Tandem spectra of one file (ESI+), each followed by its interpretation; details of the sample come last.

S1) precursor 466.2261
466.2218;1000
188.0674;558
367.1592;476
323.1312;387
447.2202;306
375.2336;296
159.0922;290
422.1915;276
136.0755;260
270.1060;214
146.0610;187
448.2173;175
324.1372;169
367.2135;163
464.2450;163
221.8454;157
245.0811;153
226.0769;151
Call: No confident match or formula. Retention 148 s.

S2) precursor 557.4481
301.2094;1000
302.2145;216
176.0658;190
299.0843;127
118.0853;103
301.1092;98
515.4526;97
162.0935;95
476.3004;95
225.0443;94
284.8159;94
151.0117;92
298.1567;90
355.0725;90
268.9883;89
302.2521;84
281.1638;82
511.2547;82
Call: Tentative composition C31H61N2O6+. A better scan would help confirm this. Confidence 0.76. Retention 538 s.
Peak assignments: 301.2094 C15H29N2O4+ | 118.0853 C5H12NO2+

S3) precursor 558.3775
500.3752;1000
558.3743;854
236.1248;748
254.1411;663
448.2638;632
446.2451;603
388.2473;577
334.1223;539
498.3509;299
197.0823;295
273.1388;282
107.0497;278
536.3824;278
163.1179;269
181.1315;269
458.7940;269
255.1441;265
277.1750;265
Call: Small ions: 107.0497 C7H7O+. Retention 581 s.

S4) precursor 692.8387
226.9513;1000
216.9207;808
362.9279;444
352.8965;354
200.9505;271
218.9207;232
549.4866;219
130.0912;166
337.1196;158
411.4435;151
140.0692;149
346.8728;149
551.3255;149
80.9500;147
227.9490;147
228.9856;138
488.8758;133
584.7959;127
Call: No annotation. Retention 794 s.

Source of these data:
Sample origin: Pseudomonas aeruginosa
Acquired on: maXis
Preparation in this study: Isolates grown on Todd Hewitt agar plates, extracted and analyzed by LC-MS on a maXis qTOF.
Medium: Todd Hewitt agar
Material: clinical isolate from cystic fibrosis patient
Study: CF Strains Todd Hewitt Agar
Accession: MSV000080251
